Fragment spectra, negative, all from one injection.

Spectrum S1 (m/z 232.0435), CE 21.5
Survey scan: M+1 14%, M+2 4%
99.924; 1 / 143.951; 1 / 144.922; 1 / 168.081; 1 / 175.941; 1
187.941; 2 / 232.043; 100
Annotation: Reads as inorganic or metal-containing ion. Eluted at 3.2 min.

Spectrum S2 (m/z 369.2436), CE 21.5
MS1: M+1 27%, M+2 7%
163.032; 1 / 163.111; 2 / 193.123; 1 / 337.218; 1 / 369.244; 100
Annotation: Likely formula C24H34O3 ([M-H]-, ion C24H33O3-). Eluted at 3.2 min.

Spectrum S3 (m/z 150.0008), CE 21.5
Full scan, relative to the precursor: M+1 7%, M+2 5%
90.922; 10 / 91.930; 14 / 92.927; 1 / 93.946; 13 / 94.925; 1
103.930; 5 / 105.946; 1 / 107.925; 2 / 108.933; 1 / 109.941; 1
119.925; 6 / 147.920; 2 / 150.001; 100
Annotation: Reads as inorganic or metal-containing ion. Eluted at 3.2 min.

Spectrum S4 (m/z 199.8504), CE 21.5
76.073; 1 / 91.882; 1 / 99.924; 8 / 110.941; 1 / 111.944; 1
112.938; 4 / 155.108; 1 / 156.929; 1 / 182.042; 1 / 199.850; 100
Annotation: Reads as inorganic or metal-containing ion. Eluted at 3.2 min.

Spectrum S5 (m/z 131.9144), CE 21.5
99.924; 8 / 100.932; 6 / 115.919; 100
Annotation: Reads as inorganic or metal-containing ion. A better scan would help confirm this. Eluted at 3.2 min.

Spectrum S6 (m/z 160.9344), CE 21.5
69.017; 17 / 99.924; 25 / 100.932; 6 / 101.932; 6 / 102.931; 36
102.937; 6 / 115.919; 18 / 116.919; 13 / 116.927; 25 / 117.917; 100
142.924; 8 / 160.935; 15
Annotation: Reads as inorganic or metal-containing ion. The spectrum may be mixed. Eluted at 3.2 min.

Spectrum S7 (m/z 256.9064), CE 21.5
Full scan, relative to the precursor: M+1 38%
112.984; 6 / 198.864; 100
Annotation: Reads as inorganic or metal-containing ion. A better scan would help confirm this. Eluted at 3.3 min.

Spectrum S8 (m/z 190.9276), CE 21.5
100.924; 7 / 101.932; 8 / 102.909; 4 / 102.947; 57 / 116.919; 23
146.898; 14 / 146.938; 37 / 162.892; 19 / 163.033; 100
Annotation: Reads as inorganic or metal-containing ion. The spectrum may be mixed. Eluted at 3.3 min.

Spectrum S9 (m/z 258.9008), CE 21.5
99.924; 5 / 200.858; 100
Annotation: Reads as inorganic or metal-containing ion. A better scan would help confirm this. Eluted at 3.3 min.

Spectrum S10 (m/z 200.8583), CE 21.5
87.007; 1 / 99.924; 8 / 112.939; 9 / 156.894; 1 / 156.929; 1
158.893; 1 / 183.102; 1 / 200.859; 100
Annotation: Reads as inorganic or metal-containing ion. Eluted at 3.3 min.

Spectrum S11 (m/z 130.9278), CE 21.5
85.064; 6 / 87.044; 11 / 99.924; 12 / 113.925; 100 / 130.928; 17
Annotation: Reads as inorganic or metal-containing ion. Eluted at 3.3 min.

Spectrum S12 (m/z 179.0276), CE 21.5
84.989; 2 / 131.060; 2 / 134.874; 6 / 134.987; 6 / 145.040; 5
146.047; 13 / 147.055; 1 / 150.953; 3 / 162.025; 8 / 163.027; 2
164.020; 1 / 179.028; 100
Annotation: Mass differences fit H2S to 145.040. Eluted at 3.3 min.

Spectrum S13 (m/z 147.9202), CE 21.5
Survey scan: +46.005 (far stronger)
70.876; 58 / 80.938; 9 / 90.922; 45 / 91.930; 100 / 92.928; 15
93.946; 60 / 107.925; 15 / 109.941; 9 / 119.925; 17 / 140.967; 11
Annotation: Reads as inorganic or metal-containing ion. Eluted at 3.3 min.

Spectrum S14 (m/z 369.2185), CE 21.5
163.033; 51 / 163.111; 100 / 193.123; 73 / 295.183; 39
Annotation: Tentative composition C22H29N2O3-. A better scan would help confirm this. The spectrum may be mixed. Eluted at 3.3 min.

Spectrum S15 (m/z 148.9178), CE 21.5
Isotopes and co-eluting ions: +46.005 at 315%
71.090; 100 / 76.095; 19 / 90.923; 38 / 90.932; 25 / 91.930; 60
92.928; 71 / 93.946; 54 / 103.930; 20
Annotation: Reads as inorganic or metal-containing ion. Eluted at 3.3 min.

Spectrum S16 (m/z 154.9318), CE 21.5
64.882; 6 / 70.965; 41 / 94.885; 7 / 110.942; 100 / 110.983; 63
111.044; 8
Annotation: Reads as inorganic or metal-containing ion. Eluted at 3.3 min.

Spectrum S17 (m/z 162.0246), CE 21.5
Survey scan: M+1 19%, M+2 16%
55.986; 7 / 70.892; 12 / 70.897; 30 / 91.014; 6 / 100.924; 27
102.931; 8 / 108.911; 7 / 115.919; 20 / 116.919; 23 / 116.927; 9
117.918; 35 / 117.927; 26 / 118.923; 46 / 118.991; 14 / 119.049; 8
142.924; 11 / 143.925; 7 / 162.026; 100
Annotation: Reads as inorganic or metal-containing ion. Eluted at 3.3 min.

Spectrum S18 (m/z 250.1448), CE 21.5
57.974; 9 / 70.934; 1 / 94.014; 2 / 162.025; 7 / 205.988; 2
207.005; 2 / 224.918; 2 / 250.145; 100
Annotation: Reads as inorganic or metal-containing ion. A better scan would help confirm this. The spectrum may be mixed. Eluted at 3.3 min.

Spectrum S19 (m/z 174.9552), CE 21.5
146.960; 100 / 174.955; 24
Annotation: Reads as inorganic or metal-containing ion. Eluted at 3.3 min.

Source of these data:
Species: Solanum lycopersicum
Acquired on: Thermo Q Exactive Plus Orbitrap
Study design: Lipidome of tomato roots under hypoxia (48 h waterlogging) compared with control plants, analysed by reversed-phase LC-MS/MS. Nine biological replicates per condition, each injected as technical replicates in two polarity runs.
Run details: material: roots; method: C30 reversed phase, negative mode; extract: isopropanol/chloroform/methanol lipid extraction; treatment: control (no waterlogging); strain: Moneymaker
Study: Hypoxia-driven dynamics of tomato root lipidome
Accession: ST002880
